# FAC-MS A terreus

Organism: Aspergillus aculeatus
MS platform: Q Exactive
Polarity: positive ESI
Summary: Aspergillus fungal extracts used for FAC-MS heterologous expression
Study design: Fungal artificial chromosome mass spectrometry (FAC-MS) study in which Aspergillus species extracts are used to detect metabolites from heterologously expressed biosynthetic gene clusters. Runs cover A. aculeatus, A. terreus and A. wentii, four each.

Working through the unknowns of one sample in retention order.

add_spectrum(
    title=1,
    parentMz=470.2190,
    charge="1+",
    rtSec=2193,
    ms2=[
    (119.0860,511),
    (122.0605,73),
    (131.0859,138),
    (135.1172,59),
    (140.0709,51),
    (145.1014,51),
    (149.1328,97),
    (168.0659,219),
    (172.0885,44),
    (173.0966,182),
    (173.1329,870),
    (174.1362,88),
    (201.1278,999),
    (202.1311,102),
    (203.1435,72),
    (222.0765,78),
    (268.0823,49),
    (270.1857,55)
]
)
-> Low-mass fragments fit 149.1328 C11H17+, 145.1014 C11H13+, 131.0859 C10H11+, 122.0605 C7H8NO+, 119.0860 C9H11+.

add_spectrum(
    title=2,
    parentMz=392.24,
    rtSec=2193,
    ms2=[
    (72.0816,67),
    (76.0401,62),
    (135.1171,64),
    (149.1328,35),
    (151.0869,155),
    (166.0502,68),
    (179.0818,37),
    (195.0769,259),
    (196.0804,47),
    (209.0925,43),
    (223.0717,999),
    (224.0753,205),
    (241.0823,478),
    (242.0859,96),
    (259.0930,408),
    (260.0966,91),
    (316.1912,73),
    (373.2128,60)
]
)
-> Low-mass fragments fit 76.0401 C2H6NO2+, 72.0816 C4H10N+.

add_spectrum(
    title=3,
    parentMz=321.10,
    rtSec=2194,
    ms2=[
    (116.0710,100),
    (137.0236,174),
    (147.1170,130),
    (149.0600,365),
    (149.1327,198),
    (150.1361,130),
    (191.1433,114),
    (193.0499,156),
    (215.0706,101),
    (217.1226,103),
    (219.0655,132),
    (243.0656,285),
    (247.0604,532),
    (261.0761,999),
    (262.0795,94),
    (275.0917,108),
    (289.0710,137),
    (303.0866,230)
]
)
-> Low-mass fragments fit 149.1327 C11H17+, 147.1170 C11H15+, 116.0710 C5H10NO2+.

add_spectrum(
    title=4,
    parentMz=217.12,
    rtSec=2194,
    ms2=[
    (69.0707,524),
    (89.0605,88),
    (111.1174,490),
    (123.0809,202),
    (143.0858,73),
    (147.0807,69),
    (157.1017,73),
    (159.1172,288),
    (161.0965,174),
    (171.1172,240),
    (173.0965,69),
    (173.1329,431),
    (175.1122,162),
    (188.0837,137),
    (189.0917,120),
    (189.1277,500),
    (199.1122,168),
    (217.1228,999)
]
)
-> Low-mass fragments fit 143.0858 C11H11+, 123.0809 C8H11O+, 111.1174 C8H15+, 89.0605 C4H9O2+, 69.0707 C5H9+. Often a marker: 89.0605 (polyethylene glycol unit); isomers are possible.

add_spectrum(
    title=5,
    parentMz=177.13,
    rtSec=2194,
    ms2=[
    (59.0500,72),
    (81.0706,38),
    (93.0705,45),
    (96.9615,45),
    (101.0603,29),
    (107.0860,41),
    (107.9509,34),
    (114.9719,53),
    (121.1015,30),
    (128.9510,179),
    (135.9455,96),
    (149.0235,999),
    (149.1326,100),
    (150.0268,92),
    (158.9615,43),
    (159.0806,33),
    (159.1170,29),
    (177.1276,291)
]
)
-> Low-mass fragments fit 59.0500 C3H7O+.

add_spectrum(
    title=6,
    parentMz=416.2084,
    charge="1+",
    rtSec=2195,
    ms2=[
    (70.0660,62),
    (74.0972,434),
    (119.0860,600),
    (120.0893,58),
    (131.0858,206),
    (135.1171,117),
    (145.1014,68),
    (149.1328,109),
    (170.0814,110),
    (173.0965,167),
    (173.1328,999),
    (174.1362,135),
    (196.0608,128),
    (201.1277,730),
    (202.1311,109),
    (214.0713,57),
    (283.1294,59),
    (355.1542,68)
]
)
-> Low-mass fragments fit 149.1328 C11H17+, 145.1014 C11H13+, 131.0858 C10H11+, 119.0860 C9H11+, 74.0972 C4H12N+, 70.0660 C4H8N+.

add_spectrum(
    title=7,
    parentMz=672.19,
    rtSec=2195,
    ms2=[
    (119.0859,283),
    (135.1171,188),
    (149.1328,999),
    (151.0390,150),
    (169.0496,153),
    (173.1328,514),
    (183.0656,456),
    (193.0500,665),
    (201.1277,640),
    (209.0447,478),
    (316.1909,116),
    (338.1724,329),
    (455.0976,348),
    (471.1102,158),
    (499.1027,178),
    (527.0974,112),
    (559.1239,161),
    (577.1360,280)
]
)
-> Low-mass fragments fit 149.1328 C11H17+, 119.0859 C9H11+.

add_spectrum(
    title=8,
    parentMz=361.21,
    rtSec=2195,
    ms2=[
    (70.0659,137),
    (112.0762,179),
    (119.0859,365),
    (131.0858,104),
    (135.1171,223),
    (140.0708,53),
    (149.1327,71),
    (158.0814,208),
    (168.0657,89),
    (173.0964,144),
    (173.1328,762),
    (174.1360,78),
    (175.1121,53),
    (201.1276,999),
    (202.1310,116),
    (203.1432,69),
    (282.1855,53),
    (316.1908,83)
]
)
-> Low-mass fragments fit 149.1327 C11H17+, 131.0858 C10H11+, 119.0859 C9H11+, 112.0762 C6H10NO+, 70.0659 C4H8N+.

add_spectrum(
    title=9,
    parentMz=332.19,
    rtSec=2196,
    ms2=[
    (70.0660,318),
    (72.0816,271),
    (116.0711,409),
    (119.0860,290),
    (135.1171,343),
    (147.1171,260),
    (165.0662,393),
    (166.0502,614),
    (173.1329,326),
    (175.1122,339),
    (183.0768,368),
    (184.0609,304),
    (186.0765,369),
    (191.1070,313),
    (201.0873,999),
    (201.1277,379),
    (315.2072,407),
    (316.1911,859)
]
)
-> Low-mass fragments fit 147.1171 C11H15+, 119.0860 C9H11+, 116.0711 C5H10NO2+, 72.0816 C4H10N+, 70.0660 C4H8N+. Often a marker: 70.0660 (proline immonium); isomers are possible.

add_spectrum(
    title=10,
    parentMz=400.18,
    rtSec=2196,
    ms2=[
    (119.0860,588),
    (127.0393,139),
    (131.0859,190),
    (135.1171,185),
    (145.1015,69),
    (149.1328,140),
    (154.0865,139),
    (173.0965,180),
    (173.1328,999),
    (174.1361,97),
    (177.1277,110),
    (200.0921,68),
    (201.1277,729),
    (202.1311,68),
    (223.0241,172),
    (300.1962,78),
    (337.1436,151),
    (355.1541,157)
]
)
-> Low-mass fragments fit 149.1328 C11H17+, 145.1015 C11H13+, 131.0859 C10H11+, 127.0393 C6H7O3+, 119.0860 C9H11+.

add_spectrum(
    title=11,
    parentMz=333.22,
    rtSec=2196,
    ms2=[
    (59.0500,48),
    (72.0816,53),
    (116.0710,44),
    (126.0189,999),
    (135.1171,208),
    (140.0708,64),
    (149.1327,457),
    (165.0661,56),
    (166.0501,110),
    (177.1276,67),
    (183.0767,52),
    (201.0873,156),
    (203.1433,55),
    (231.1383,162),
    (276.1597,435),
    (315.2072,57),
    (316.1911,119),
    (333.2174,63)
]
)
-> Low-mass fragments fit 149.1327 C11H17+, 126.0189 C5H4NO3+, 72.0816 C4H10N+.

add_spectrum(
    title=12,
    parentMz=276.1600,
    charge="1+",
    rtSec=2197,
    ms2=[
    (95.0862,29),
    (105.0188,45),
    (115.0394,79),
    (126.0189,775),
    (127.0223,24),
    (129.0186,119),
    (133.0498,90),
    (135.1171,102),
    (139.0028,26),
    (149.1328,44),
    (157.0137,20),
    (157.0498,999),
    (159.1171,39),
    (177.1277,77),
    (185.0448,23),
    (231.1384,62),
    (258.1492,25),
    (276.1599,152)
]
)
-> Low-mass fragments fit 126.0189 C5H4NO3+, 115.0394 C5H7O3+.

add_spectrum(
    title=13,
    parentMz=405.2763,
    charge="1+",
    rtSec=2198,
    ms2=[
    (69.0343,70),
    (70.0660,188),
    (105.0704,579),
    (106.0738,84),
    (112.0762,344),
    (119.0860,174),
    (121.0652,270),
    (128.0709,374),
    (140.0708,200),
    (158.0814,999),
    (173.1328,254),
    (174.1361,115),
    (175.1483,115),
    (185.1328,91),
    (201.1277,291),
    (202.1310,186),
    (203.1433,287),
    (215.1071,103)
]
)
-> Low-mass fragments fit 128.0709 C6H10NO2+, 121.0652 C8H9O+, 119.0860 C9H11+, 112.0762 C6H10NO+, 105.0704 C8H9+, 70.0660 C4H8N+, 69.0343 C4H5O+. Often a marker: 70.0660 (proline immonium); isomers are possible.

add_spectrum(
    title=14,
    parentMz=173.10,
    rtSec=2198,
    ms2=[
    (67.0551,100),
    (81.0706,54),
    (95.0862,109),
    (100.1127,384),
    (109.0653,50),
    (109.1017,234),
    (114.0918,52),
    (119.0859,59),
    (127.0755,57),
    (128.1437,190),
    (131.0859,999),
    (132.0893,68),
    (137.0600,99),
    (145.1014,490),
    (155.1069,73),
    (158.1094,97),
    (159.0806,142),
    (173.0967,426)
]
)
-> Low-mass fragments fit 109.1017 C8H13+, 100.1127 C6H14N+, 95.0862 C7H11+, 81.0706 C6H9+, 67.0551 C5H7+.

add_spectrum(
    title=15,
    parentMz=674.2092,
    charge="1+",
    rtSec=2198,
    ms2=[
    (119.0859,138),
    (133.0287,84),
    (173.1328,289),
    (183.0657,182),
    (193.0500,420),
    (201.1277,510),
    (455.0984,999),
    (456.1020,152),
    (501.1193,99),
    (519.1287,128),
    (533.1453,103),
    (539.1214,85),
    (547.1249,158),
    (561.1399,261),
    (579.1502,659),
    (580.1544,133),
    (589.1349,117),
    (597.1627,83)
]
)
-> Low-mass fragments fit 119.0859 C9H11+.

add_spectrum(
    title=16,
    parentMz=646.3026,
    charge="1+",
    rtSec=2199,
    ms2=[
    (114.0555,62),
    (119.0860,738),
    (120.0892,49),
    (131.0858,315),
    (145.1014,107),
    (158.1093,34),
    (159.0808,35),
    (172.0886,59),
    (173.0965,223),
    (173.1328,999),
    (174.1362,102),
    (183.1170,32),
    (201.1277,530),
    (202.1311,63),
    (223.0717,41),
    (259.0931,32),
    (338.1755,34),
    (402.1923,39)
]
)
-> Low-mass fragments fit 145.1014 C11H13+, 131.0858 C10H11+, 119.0860 C9H11+, 114.0555 C5H8NO2+.

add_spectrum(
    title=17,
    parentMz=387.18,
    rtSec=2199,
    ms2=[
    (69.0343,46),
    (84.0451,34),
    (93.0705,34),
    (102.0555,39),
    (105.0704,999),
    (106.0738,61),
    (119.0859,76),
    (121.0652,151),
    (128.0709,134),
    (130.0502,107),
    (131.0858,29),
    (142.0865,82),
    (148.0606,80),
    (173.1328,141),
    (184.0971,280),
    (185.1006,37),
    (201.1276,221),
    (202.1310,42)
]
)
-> Low-mass fragments fit 130.0502 C5H8NO3+, 121.0652 C8H9O+, 119.0859 C9H11+, 105.0704 C8H9+.

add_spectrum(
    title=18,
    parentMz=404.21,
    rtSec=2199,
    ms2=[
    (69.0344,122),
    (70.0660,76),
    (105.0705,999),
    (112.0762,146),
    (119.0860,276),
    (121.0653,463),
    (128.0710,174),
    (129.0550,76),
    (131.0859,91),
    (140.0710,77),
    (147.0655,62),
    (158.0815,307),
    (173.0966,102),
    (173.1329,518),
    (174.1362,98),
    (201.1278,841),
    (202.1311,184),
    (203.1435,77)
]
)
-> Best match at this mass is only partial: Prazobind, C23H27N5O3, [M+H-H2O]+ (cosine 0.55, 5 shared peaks). Low-mass fragments fit 131.0859 C10H11+, 129.0550 C6H9O3+, 128.0710 C6H10NO2+, 121.0653 C8H9O+, 119.0860 C9H11+, 112.0762 C6H10NO+, 105.0705 C8H9+, 70.0660 C4H8N+, 69.0344 C4H5O+.

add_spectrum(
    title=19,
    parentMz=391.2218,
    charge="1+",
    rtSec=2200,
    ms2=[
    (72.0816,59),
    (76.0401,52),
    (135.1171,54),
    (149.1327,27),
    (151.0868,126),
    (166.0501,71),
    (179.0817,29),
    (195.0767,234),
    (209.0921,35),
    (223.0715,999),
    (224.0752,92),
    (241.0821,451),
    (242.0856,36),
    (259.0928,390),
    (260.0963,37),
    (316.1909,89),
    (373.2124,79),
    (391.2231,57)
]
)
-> Low-mass fragments fit 76.0401 C2H6NO2+, 72.0816 C4H10N+.

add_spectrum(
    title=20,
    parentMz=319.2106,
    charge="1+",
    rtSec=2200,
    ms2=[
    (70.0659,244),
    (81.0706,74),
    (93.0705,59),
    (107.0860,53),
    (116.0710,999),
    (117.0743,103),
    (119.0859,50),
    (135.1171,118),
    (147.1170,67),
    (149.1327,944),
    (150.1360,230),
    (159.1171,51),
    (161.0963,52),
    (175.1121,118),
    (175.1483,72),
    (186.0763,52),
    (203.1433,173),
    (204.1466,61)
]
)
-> Ion formula probably C19H28NO3+. The selected precursor is its M+1 isotope peak. (p = 0.89)

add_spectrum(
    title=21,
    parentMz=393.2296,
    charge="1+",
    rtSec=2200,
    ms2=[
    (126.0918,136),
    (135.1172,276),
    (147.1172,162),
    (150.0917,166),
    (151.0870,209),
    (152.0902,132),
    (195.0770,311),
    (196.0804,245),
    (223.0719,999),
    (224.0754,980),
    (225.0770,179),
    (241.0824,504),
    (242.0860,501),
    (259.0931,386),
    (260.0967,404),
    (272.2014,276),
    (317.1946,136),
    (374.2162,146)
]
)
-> Low-mass fragments fit 147.1172 C11H15+, 126.0918 C7H12NO+.

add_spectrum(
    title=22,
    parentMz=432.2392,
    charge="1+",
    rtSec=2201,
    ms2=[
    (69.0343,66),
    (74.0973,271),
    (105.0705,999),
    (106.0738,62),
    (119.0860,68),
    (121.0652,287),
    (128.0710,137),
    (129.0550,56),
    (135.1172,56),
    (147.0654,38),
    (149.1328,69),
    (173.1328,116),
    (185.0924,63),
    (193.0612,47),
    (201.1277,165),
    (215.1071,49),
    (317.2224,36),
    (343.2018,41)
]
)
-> Low-mass fragments fit 149.1328 C11H17+, 129.0550 C6H9O3+, 128.0710 C6H10NO2+, 121.0652 C8H9O+, 119.0860 C9H11+, 105.0705 C8H9+, 74.0973 C4H12N+, 69.0343 C4H5O+.

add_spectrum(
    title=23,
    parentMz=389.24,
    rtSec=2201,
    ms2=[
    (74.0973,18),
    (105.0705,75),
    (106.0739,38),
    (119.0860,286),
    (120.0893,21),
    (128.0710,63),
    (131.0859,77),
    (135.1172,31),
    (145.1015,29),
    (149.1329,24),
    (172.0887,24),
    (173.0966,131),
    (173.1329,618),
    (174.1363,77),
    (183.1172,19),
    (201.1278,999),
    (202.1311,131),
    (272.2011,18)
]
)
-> Low-mass fragments fit 131.0859 C10H11+, 128.0710 C6H10NO2+, 119.0860 C9H11+, 105.0705 C8H9+.

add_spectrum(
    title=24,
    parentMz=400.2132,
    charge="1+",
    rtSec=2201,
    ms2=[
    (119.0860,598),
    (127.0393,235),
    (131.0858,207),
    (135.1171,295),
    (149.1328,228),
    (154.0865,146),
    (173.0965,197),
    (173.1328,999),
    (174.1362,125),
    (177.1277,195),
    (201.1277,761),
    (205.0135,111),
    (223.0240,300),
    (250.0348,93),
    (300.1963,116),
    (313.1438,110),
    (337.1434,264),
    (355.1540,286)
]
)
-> Low-mass fragments fit 149.1328 C11H17+, 131.0858 C10H11+, 127.0393 C6H7O3+, 119.0860 C9H11+.

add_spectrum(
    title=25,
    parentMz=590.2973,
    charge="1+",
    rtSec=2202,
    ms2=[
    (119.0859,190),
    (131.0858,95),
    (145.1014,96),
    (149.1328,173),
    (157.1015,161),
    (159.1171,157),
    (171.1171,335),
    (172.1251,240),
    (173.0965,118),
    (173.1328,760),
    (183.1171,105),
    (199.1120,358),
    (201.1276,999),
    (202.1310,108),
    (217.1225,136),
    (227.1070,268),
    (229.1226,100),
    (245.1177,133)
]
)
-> Low-mass fragments fit 171.1171 C13H15+, 159.1171 C12H15+, 157.1015 C12H13+, 149.1328 C11H17+, 145.1014 C11H13+, 131.0858 C10H11+, 119.0859 C9H11+.
